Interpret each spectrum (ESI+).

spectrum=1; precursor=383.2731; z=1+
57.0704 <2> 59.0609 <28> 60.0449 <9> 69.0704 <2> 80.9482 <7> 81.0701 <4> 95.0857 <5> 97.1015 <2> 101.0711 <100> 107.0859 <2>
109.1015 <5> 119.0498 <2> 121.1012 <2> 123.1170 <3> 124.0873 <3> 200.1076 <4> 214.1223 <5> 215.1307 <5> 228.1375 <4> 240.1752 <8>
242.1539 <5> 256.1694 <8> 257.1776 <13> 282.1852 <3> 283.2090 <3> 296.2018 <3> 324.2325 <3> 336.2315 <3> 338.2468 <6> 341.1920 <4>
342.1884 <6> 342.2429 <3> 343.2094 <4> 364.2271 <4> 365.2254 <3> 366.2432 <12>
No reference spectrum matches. Ranked ion formulas (unconfirmed): C21H39N2O2S+, score 0.24. Fragments with one fitting formula: 101.0711 C4H9N2O+, 95.0857 C7H11+, 60.0449 C2H6NO+, 59.0609 C2H7N2+. Eluted at 4.5 min.

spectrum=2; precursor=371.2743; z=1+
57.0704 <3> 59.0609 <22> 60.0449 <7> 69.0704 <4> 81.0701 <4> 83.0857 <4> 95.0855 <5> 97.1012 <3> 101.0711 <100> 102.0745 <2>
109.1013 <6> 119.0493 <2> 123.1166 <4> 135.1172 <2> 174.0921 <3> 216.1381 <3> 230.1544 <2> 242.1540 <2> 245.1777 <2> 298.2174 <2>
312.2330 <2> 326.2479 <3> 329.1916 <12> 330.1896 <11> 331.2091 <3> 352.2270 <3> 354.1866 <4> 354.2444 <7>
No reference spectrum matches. Ranked ion formulas (unconfirmed): C20H39N2O2S+, score 0.12. Fragments with one fitting formula: 109.1013 C8H13+, 101.0711 C4H9N2O+, 60.0449 C2H6NO+, 59.0609 C2H7N2+. Eluted at 4.5 min.

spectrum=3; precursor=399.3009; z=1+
57.0703 <5>(C4H9+) 59.0609 <13>(C2H7N2+) 71.0858 <6>(C5H11+) 81.0701 <5>(C6H9+) 95.0854 <10>(C7H11+) 101.0712 <14>(C4H9N2O+) 107.0856 <6>(C8H11+) 109.1010 <7>(C8H13+) 119.0857 <27>(C9H11+) 147.1173 <4>(C11H15+)
162.0912 <6>(C10H12NO+) 188.1078 <8>(C12H14NO+) 202.1227 <6>(C13H16NO+ loss of C12H23NO) 216.1383 <5>(C14H18NO+ loss of C11H21NO) 228.1374 <4>(C15H18NO+ loss of C10H21NO) 230.1539 <5>(C15H20NO+ loss of C10H19NO) 240.1380 <6>(C16H18NO+ loss of C9H21NO) 254.1546 <5>(C17H20NO+ loss of C8H19NO) 256.1698 <5>(C17H22NO+ loss of C8H17NO) 298.2157 <8>(C20H28NO+ loss of C5H11NO)
308.2365 <5>(C22H30N+ loss of C3H9NO2) 311.2187 <5> 312.2318 <38>(C21H30NO+ loss of C4H9NO) 326.2486 <5>(C22H32NO+ loss of C3H7NO) 336.2323 <61>(C23H30NO+ loss of C2H9NO) 337.2370 <7> 354.2434 <100>(C23H32NO2+ loss of C2H7N) 355.2461 <10> 357.2039 <5> 358.2181 <6>
362.2477 <6> 364.2271 <6> 372.2316 <4> 380.2600 <20> 381.2640 <11>(C25H35NO2+•) 382.2198 <7>
C25H39N2O2+; most likely C25H38N2O2 as [M+H]+. No structure assigned. Eluted at 4.4 min.

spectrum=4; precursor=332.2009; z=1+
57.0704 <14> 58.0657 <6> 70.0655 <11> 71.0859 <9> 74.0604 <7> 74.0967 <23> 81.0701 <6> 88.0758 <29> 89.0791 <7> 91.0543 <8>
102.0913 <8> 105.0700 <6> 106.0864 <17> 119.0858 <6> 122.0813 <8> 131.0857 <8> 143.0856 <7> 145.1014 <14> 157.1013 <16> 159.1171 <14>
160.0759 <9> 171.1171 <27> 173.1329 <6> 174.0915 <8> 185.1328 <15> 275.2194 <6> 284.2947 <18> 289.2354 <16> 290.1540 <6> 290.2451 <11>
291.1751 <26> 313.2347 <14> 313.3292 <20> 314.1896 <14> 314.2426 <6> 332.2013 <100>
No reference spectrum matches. Ranked ion formulas (unconfirmed): C23H26NO+, score 0.69. Top candidate: [M+H]+ of C23H25NO. Assuming C23H26NO+: fragments: 314.1896 C23H24N+, 291.1751 C21H23O+, 290.1540 C20H20NO+, 185.1328 C14H17+, 174.0915 C11H12NO+, 173.1329 C13H17+, 171.1171 C13H15+, 160.0759 C10H10NO+, 159.1171 C12H15+, 157.1013 C12H13+, 145.1014 C11H13+, 143.0856 C11H11+, 131.0857 C10H11+, 119.0858 C9H11+, 105.0700 C8H9+, 102.0913 C5H12NO+, 91.0543 C7H7+, 88.0758 C4H10NO+, 81.0701 C6H9+, 74.0967 C4H12N+, 74.0604 C3H8NO+, 71.0859 C5H11+, 70.0655 C4H8N+, 58.0657 C3H8N+, 57.0704 C4H9+. Losses from the precursor: H2O to 314.1896, C3H6 to 290.1540. Eluted at 4.4 min.

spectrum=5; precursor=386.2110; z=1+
59.0609 <7> 81.0700 <7>(C6H9+) 95.0856 <11>(C7H11+) 101.0710 <13> 109.1013 <10>(C8H13+) 119.0492 <15>(C8H7O+) 121.1014 <4>(C9H13+) 133.0649 <10>(C9H9O+) 147.0808 <5>(C10H11O+) 148.0762 <5>(C9H10NO+)
174.0921 <6>(C11H12NO+) 202.1227 <6>(C13H16NO+ loss of C11H13NaO) 216.1384 <5>(C14H18NO+ loss of C10H11NaO) 228.1392 <6>(C15H18NO+ loss of C9H11NaO) 256.1700 <5>(C17H22NO+ loss of C7H7NaO) 270.1852 <5> 298.2166 <12> 299.2201 <6> 300.2316 <12> 302.1879 <8>(C20H25NNa+ loss of C4H4O2)
322.2167 <6> 324.2321 <17> 326.1909 <5>(C24H24N+ loss of H5NaO2) 330.1862 <8>(C23H24NO+ loss of CH5NaO) 340.2274 <13> 340.2651 <7> 341.1932 <7> 341.2331 <5> 342.2439 <15> 344.2008 <32>
350.2473 <8> 358.2193 <9> 367.2463 <6> 368.2029 <16> 368.2593 <26> 386.2110 <100>(C24H29NNaO2+ precursor)
Best ion formula, uncertain: C24H29NNaO2+. This ion alone may not settle the call. Eluted at 4.4 min.

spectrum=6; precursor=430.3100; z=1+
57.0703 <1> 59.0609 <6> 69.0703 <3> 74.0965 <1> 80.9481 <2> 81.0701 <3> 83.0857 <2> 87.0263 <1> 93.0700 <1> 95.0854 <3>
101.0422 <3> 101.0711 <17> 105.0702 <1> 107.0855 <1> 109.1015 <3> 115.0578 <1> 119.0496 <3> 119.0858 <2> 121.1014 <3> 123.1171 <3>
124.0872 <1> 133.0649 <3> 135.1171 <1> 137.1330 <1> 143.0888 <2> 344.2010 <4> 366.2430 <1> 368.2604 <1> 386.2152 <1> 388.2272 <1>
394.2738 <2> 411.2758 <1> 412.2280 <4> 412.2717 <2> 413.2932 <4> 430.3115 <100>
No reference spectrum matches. Ranked ion formulas (unconfirmed): C22H44N3O3S+, score 0.10. Fragments with one fitting formula: 135.1171 C10H15+, 123.1171 C9H15+, 121.1014 C9H13+, 119.0858 C9H11+, 109.1015 C8H13+, 107.0855 C8H11+, 101.0711 C4H9N2O+, 95.0854 C7H11+, 83.0857 C6H11+, 81.0701 C6H9+, 74.0965 C4H12N+, 69.0703 C5H9+, 59.0609 C2H7N2+. Eluted at 4.5 min.

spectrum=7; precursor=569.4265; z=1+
57.0704 <27>(C4H9+) 71.0859 <22>(C5H11+) 73.0651 <8>(C4H9O+) 85.1013 <21>(C6H13+) 87.0442 <7>(C4H7O2+) 89.0598 <100>(C4H9O2+) 97.1013 <4> 99.1169 <3> 107.0704 <3> 117.0911 <5>(C6H13O2+)
133.0860 <41>(C6H13O3+) 155.1796 <2> 177.1123 <9>(C8H17O4+) 243.2318 <2> 285.2251 <5> 297.2247 <5> 447.3472 <4>
Tentatively CCCCCCCCCCCOCCOCCOCCOCCOCCOCCOCCOCCOCCO or a related isomer (C29H60O10, [M+H]+). Likely class: Organooxygen compounds. Eluted at 4.6 min.
Ranked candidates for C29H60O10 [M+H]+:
- CCCCCCCCCCCOCCOCCOCCOCCOCCOCCOCCOCCOCCO 0.53
- none of these 0.47

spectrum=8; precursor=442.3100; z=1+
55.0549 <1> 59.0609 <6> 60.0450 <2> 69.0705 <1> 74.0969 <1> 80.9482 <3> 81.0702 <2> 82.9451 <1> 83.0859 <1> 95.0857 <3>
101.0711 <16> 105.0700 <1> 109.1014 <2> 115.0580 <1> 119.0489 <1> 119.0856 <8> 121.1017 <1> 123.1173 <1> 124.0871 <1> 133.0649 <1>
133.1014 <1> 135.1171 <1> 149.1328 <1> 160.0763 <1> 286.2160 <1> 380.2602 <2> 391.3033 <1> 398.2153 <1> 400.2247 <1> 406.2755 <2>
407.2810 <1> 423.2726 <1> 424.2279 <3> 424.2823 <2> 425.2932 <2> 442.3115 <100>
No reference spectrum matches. No confident formula. Fragments with one fitting formula: 135.1171 C10H15+, 133.1014 C10H13+, 123.1173 C9H15+, 121.1017 C9H13+, 119.0856 C9H11+, 109.1014 C8H13+, 101.0711 C4H9N2O+, 95.0857 C7H11+, 81.0702 C6H9+, 69.0705 C5H9+, 60.0450 C2H6NO+, 59.0609 C2H7N2+. Eluted at 4.5 min.

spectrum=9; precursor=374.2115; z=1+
57.0704 <6>(C4H9+) 59.0609 <9> 69.0702 <7>(C5H9+) 81.0701 <8>(C6H9+) 83.0857 <6>(C6H11+) 87.0443 <9>(C4H7O2+) 95.0856 <10>(C7H11+) 101.0712 <12> 105.0337 <12>(C7H5O+) 109.1012 <10>(C8H13+)
118.0865 <6>(C5H12NO2+) 119.0493 <57>(C8H7O+) 133.0650 <74>(C9H9O+) 147.0807 <41>(C10H11O+) 161.0963 <26>(C11H13O+) 176.1072 <6>(C11H14NO+ loss of C14H14O) 184.0759 <13>(C12H10NO+ loss of C13H18O) 198.0915 <22>(C13H12NO+ loss of C12H16O) 212.1069 <14>(C14H14NO+ loss of C11H14O) 276.1382 <6>(C19H18NO+ loss of C6H10O)
288.2320 <15> 290.1534 <14>(C20H20NO+ loss of C5H8O) 290.1903 <6>(C21H24N+ loss of C4H4O2) 304.1693 <22>(C21H22NO+ loss of C4H6O) 312.2301 <7> 312.3255 <24> 314.1880 <14> 318.1855 <30>(C22H24NO+ loss of C3H4O) 329.1946 <20> 330.2480 <7>
332.2011 <73>(C23H26NO+ loss of C2H2O) 333.2033 <10> 346.2164 <15>(C24H28NO+ loss of CO) 356.2014 <29>(C25H26NO+ loss of H2O) 356.2585 <17> 374.2107 <100>(C25H28NO2+ precursor)
Best ion formula, uncertain: C25H28NO2+. Eluted at 4.5 min.

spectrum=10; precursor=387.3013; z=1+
59.0608 <14>(C2H7N2+) 81.0701 <9>(C6H9+) 95.0857 <16>(C7H11+) 101.0710 <5>(C4H9N2O+) 109.1014 <8>(C8H13+) 118.0863 <5>(C5H12NO2+) 123.1170 <6>(C9H15+) 162.0914 <6>(C10H12NO+) 176.1071 <6>(C11H14NO+) 188.1069 <5>(C12H14NO+ loss of C12H25NO)
190.1228 <5>(C12H16NO+ loss of C12H23NO) 202.1229 <5>(C13H16NO+ loss of C11H23NO) 214.1222 <6>(C14H16NO+ loss of C10H23NO) 216.1386 <6>(C14H18NO+ loss of C10H21NO) 224.1073 <5> 228.1390 <7>(C15H18NO+ loss of C9H21NO) 230.1536 <7>(C15H20NO+ loss of C9H19NO) 242.1533 <8>(C16H20NO+ loss of C8H19NO) 244.1691 <5>(C16H22NO+ loss of C8H17NO) 258.1855 <6>(C17H24NO+ loss of C7H15NO)
272.2008 <9>(C18H26NO+ loss of C6H13NO) 286.2157 <19>(C19H28NO+ loss of C5H11NO) 296.2350 <7> 300.2318 <49>(C20H30NO+ loss of C4H9NO) 301.2341 <8> 324.2322 <85>(C22H30NO+ loss of C2H9NO) 325.2357 <15> 342.2435 <100>(C22H32NO2+ loss of C2H7N) 343.2465 <13> 344.2018 <5>
345.2068 <7> 346.2172 <13> 352.2275 <7> 360.2336 <7> 368.2618 <7> 370.2162 <15>
C24H39N2O2+; most likely C24H38N2O2 as [M+H]+. No structure assigned. Likely class: Steroids and steroid derivatives. Eluted at 4.4 min.
Ranked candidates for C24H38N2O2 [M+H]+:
- hookerianamide H, CC(C1CCC2C3CCC4C(=O)C(NC=O)=CCC4(C)C3CCC21C)N(C)C 0.38
- none of these 0.62

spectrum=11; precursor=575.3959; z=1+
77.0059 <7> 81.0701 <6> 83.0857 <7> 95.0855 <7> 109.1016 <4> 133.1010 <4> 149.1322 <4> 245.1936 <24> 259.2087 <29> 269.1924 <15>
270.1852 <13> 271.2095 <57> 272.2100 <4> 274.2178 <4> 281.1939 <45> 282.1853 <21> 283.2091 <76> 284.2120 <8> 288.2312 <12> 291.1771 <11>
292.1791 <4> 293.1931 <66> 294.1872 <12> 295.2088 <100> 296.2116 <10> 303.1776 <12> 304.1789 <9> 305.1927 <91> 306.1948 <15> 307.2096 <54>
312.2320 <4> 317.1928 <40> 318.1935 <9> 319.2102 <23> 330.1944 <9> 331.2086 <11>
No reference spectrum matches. No confident formula. Fragments with one fitting formula: 95.0855 C7H11+, 83.0857 C6H11+, 81.0701 C6H9+. Eluted at 4.4 min.

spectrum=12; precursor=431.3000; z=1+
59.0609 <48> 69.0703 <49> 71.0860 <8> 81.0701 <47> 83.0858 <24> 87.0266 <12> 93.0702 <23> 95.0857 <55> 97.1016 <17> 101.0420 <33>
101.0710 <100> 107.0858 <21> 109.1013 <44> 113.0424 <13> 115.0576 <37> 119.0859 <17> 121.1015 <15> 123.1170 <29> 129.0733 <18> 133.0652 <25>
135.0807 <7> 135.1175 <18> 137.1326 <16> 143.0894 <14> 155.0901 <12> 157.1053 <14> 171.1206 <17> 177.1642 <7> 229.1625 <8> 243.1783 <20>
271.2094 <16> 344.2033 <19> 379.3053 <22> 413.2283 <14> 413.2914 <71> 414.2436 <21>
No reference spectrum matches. Ranked ion formulas (unconfirmed): C24H39N4O3+, score 0.10. Losses from the precursor: H2O to 413.2914. Fragments with one fitting formula: 137.1326 C10H17+, 135.1175 C10H15+, 123.1170 C9H15+, 121.1015 C9H13+, 119.0859 C9H11+, 109.1013 C8H13+, 107.0858 C8H11+, 101.0710 C4H9N2O+, 97.1016 C7H13+, 95.0857 C7H11+, 93.0702 C7H9+, 83.0858 C6H11+, 81.0701 C6H9+, 71.0860 C5H11+, 69.0703 C5H9+, 59.0609 C2H7N2+. Eluted at 4.4 min.

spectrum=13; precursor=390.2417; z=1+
57.0704 <10>(C4H9+) 59.0608 <10> 69.0704 <6>(C5H9+) 71.0860 <8>(C5H11+) 81.0703 <10>(C6H9+) 95.0856 <23>(C7H11+) 101.0710 <15> 109.1013 <13>(C8H13+) 121.1013 <5>(C9H13+) 123.1172 <8>(C9H15+)
129.0911 <63>(C7H13O2+) 130.0946 <36> 131.0961 <5> 135.0809 <3>(C9H11O+) 149.0236 <45> 167.0343 <5> 240.1389 <5>(C16H18NO+ loss of C8H15NaO) 264.1384 <5>(C18H18NO+ loss of C6H15NaO) 278.1549 <6>(C19H20NO+ loss of C5H13NaO) 280.1687 <5>
302.2479 <10> 303.2512 <6> 326.2472 <17> 327.2514 <10> 330.1878 <4> 344.2025 <5> 344.2609 <10> 347.2205 <8>(C22H30NNaO+•) 348.1948 <4>(C21H27NNaO2+ loss of C3H6) 348.2340 <18>(C24H30NO+ loss of H3NaO)
350.2095 <5> 354.2452 <6>(C23H32NO2+ loss of CHNa) 362.2470 <10>(C23H33NNaO+ loss of CO) 372.1942 <5> 372.2327 <40>(C24H31NNaO+ loss of H2O) 390.2441 <100>(C24H33NNaO2+ precursor)
Best ion formula, uncertain: C24H33NNaO2+. This ion alone may not settle the call. Eluted at 4.5 min.

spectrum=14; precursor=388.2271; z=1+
59.0610 <10> 81.0700 <8>(C6H9+) 95.0856 <13>(C7H11+) 101.0600 <8>(C5H9O2+) 101.0712 <12> 105.0337 <6>(C7H5O+) 109.1014 <6>(C8H13+) 119.0493 <37>(C8H7O+) 133.0650 <44>(C9H9O+) 147.0806 <27>(C10H11O+)
161.0963 <21>(C11H13O+) 175.1120 <8>(C12H15O+) 184.0763 <7>(C12H10NO+) 198.0915 <11>(C13H12NO+ loss of C13H18O) 212.1075 <11>(C14H14NO+ loss of C12H16O) 226.1234 <7>(C15H16NO+ loss of C11H14O) 250.1227 <5>(C17H16NO+ loss of C9H14O) 278.1549 <4>(C19H20NO+ loss of C7H10O) 290.1539 <8>(C20H20NO+ loss of C6H10O) 300.2318 <5>
302.2475 <6> 304.1699 <11>(C21H22NO+ loss of C5H8O) 304.2070 <4>(C22H26N+ loss of C4H4O2) 318.1860 <13>(C22H24NO+ loss of C4H6O) 326.2484 <4> 328.2058 <6>(C24H26N+ loss of C2H4O2) 332.2016 <20>(C23H26NO+ loss of C3H4O) 343.2100 <13> 344.2024 <5>(C24H26NO+ loss of C2H4O) 345.2057 <5>
346.2168 <48>(C24H28NO+ loss of C2H2O) 347.2214 <7> 360.2335 <13>(C25H30NO+ loss of CO) 370.2184 <26>(C26H28NO+ loss of H2O) 370.2749 <16> 388.2271 <100>(C26H30NO2+ precursor)
Best ion formula, uncertain: C26H30NO2+. Eluted at 4.6 min.

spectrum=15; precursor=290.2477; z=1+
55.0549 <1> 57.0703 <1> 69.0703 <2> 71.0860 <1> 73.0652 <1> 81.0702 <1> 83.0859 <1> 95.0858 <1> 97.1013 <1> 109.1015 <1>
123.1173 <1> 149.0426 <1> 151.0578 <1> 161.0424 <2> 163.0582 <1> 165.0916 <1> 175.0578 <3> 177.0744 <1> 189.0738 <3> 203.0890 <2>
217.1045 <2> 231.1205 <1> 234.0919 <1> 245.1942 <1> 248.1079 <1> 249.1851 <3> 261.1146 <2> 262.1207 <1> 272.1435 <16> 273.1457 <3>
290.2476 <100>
Best ion formula, uncertain: C19H32NO+. A better scan would help confirm this. Eluted at 4.5 min.

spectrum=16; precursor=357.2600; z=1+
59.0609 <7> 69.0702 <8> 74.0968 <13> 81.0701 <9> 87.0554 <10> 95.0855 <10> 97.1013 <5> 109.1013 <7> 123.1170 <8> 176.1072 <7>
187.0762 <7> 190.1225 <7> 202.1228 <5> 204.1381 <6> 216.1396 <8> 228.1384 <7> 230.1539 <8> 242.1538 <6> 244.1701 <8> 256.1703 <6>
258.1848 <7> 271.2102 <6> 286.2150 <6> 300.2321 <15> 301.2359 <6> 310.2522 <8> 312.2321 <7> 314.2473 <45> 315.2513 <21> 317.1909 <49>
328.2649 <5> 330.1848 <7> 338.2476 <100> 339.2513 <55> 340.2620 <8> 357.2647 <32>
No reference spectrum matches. No confident formula. Losses from the precursor: H2O to 339.2513. Fragments with one fitting formula: 123.1170 C9H15+, 109.1013 C8H13+, 95.0855 C7H11+, 87.0554 C3H7N2O+, 81.0701 C6H9+, 74.0968 C4H12N+, 69.0702 C5H9+, 59.0609 C2H7N2+. Eluted at 4.5 min.

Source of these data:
Source given for the study: environmental samples
MS platform: Q Exactive
Preparation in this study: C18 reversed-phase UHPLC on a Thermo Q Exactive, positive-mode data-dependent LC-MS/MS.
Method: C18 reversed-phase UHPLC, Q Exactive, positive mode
Data set: EMP 500 Metabolomics
